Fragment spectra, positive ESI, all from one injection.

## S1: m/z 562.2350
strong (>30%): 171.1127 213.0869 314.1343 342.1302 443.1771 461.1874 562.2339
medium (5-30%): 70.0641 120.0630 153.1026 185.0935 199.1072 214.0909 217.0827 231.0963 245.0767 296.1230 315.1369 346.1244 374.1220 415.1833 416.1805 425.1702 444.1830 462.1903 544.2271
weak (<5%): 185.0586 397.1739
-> Fragments with one fitting formula: 171.1127 C8H15N2O2+, 153.1026 C8H13N2O+. Eluted at 0.6 min.

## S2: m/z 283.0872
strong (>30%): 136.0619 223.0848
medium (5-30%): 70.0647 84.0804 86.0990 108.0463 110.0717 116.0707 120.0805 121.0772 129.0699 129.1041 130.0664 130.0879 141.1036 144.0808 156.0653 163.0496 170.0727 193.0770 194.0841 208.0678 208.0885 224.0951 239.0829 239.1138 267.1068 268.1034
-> Fragments with one fitting formula: 144.0808 C10H10N+, 116.0707 C5H10NO2+, 70.0647 C4H8N+. Often a marker: 70.0647 (proline immonium); isomers are possible. Eluted at 2.2 min.

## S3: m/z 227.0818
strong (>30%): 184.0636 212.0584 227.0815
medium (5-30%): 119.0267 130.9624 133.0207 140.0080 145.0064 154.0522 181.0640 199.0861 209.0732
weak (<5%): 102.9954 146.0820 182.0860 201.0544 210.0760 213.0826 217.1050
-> Neutral losses: CO to 199.0861. Ion C13H11N2O2+, likely [M+H]+ of C13H10N2O2; structure open. A better scan would help confirm this. Eluted at 3.0 min.

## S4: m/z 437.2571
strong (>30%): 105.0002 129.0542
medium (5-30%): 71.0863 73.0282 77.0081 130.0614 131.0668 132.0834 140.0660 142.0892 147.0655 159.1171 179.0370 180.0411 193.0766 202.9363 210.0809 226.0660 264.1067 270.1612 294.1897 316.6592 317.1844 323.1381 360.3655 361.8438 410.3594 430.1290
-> Fragments with one fitting formula: 159.1171 C12H15+, 129.0542 C6H9O3+, 73.0282 C3H5O2+. Eluted at 6.7 min.

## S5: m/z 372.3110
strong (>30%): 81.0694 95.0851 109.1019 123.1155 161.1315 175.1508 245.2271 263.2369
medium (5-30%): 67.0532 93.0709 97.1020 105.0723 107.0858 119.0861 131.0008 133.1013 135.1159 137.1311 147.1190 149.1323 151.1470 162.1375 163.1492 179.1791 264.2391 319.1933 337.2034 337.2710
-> Best ion formula, uncertain: C21H42NO4+. Another ion of the same compound would help confirm this. Eluted at 8.0 min.

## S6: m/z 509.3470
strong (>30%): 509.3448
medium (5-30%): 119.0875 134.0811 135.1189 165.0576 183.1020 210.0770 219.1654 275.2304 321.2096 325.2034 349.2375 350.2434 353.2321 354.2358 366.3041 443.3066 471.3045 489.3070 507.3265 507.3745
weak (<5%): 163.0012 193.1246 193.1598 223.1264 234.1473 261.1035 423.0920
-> Fragments: 353.2321 C20H33O5+, 349.2375 C21H33O4+, 183.1020 C10H15O3+. Best ion formula, uncertain: C29H49O7+. Eluted at 9.4 min.

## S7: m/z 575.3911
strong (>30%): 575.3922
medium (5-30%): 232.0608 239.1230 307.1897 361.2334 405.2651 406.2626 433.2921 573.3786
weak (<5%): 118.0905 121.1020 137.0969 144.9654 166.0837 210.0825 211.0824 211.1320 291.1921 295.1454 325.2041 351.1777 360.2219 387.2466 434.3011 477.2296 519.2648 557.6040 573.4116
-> Unassigned. Eluted at 9.7 min.

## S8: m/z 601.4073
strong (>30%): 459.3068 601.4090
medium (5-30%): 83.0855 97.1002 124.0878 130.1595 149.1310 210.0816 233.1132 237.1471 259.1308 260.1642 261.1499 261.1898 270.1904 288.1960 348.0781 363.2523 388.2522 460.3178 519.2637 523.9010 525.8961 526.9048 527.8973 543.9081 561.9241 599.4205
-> Fragments with one fitting formula: 130.1595 C8H20N+, 83.0855 C6H11+. Eluted at 10.0 min.

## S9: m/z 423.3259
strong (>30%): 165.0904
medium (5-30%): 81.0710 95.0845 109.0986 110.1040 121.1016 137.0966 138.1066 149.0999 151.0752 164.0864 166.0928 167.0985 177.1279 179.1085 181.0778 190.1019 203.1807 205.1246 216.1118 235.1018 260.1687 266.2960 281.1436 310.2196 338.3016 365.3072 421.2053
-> Best ion formula, uncertain: C29H43O2+. Class: Prenol lipids. Eluted at 10.2 min.
Chance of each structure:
  CC(C)=CCCC(C)=CC=CC(C)=CCCC1(C)CCc2c(C)c(O)c(C)c(C)c2O1 as [M+H]+, p=0.16
  Vatiquinone, CC(C)=CCCC(C)=CCCC(C)=CCCC(C)(O)CCC1=C(C)C(=O)C(C)=C(C)C1=O as [M+H-H2O]+, p=0.07
  not listed, p=0.77

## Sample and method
Organism or sample type: Pseudomonas aeruginosa
Instrument: impact
Preparation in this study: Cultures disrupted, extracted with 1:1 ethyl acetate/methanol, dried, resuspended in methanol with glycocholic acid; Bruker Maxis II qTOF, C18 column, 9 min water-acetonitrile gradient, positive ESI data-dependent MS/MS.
Setting: static 24-well plate, 37 C
Time: 72 h
Medium: ASMDM artificial sputum medium
Strain: PAO1
Porcine gastric mucin % w/v: 1
Project: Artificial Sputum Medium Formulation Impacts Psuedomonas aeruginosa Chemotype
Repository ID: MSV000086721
